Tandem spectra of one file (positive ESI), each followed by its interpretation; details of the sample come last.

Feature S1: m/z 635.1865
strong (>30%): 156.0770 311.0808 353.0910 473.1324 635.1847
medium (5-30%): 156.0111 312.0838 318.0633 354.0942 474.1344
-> [M+H]+ of C24H34N4O14S; probably COc1cc(NS(=O)(=O)c2ccc(NC3OC(CO)C(OC4OC(CO)C(O)C(O)C4O)C(O)C3O)cc2)nc(OC)n1 or a near isomer. Confidence 0.73. Observed at 3.1 min.
Annotated peaks: 635.1847 C24H35N4O14S+ precursor; 156.0770 C6H10N3O2+; 156.0111 C6H6NO2S+
Ranked candidates for C24H34N4O14S [M+H]+: COc1cc(NS(=O)(=O)c2ccc(NC3OC(CO)C(OC4OC(CO)C(O)C(O)C4O)C(O)C3O)cc2)nc(OC)n1, p=73%; something else, p=27%

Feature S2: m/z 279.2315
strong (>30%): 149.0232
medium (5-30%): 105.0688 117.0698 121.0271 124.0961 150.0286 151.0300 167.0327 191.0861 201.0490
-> Composition C18H31O2+; not identified further. A better scan would help confirm this. Much of the strong signal is not assigned to this ion. Observed at 7.1 min.

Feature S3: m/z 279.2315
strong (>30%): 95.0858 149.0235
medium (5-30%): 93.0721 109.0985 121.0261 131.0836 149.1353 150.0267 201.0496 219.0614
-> Composition C18H31O2+; not identified further. A better scan would help confirm this. Much of the strong signal is not assigned to this ion. Observed at 7.7 min.

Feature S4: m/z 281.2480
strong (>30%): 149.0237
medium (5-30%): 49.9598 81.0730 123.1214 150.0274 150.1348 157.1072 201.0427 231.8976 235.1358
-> Composition C18H33O2+; not identified further. A better scan would help confirm this. Much of the strong signal is not assigned to this ion. Observed at 7.4 min.

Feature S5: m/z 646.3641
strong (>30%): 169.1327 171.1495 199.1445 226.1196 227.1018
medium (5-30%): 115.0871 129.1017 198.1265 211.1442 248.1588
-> Low-mass fragments fit 115.0871 C5H11N2O+. Observed at 3.6 min.

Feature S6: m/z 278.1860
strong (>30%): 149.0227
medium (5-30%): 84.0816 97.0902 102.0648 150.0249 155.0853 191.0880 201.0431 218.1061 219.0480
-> Candidate ion formulas, none certain: C15H24N3O2+, score 0.15. Low-mass fragments fit 102.0648 C3H8N3O+, 84.0816 C5H10N+. Observed at 9.7 min.

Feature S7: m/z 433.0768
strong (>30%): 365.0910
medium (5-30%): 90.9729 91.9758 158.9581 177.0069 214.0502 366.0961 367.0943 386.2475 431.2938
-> Candidate ion formulas, none certain: C17H19N2NaO8P+, score 0.10. Observed at 13.8 min.

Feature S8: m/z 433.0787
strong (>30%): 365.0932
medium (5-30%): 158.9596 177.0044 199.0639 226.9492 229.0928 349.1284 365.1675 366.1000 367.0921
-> Candidate ion formulas, none certain: C17H19N2NaO8P+, score 0.12. Observed at 13.0 min.

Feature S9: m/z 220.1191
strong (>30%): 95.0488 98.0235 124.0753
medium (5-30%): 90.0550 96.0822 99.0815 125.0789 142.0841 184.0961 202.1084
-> Likely pantothenic acid, CC(C)(CO)C(O)C(=O)NCCC(=O)O (C9H17NO5, [M+H]+). Confidence 0.80. Observed at 0.6 min.
Annotated peaks: 202.1084 C9H16NO4+; 184.0961 C9H14NO3+; 124.0753 C7H10NO+; 99.0815 C6H11O+; 98.0235 C4H4NO2+; 96.0822 C6H10N+; 95.0488 C6H7O+; 90.0550 C3H8NO2+
Ranked candidates for C9H17NO5 [M+H]+: pantothenic acid, CC(C)(CO)C(O)C(=O)NCCC(=O)O, p=80%; 3-[(2,4-dihydroxy-4-methylpentanoyl)amino]propanoic acid, CC(C)(O)CC(O)C(=O)NCCC(=O)O, p=6%; 3-(2-carboxyethylamino)-3-hydroxy-2,2-dimethylbutanoic acid, CC(O)(NCCC(=O)O)C(C)(C)C(=O)O, p=4%; something else, p=10%

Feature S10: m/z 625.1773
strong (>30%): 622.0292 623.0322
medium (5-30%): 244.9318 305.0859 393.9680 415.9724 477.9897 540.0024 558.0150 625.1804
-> Composition C28H33O16+; not identified further. Much of the strong signal is not assigned to this ion. Observed at 1.0 min.

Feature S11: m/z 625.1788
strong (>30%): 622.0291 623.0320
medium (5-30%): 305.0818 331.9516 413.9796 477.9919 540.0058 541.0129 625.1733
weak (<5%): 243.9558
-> Composition C28H33O16+; not identified further. Much of the strong signal is not assigned to this ion. Observed at 1.0 min.

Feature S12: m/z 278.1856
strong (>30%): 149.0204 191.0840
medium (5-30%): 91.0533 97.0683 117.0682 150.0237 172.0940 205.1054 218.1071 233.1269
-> Neutral losses: C2H7N to 233.1269. Observed at 10.0 min.

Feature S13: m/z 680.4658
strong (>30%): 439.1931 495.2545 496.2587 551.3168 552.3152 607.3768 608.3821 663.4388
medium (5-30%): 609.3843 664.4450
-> Candidate ion formulas, none certain: C43H63NNaO4+, score 0.84; C45H62NO4+, score 0.16. Under C43H63NNaO4+: main product ions: 663.4388 C43H60NaO4+, 607.3768 C39H52NaO4+, 552.3152 C34H43NNaO4+, 551.3168 C35H44NaO4+, 495.2545 C31H36NaO4+, 439.1931 C27H28NaO4+. Neutral losses: NH3 to 663.4388. Observed at 11.0 min.

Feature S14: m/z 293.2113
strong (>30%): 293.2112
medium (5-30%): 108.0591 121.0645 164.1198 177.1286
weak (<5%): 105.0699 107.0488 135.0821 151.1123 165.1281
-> Tentative composition C18H29O3+. Confidence 0.78. Observed at 6.3 min.
Annotated peaks: 293.2112 C18H29O3+ precursor; 177.1286 C12H17O+; 165.1281 C11H17O+; 151.1123 C10H15O+; 135.0821 C9H11O+; 121.0645 C8H9O+; 107.0488 C7H7O+; 105.0699 C8H9+

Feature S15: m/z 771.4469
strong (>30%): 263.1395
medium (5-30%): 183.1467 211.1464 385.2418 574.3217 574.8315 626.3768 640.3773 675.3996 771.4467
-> Unknown. Observed at 3.8 min.

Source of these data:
Organism: Homo sapiens
Acquired on: maXis
Study design: Untargeted LC-MS metabolomics of human breast milk samples to detect maternal drugs and dietary compounds in milk. The runs are milk samples from mothers plus blanks; there is no experimental group design.
Sample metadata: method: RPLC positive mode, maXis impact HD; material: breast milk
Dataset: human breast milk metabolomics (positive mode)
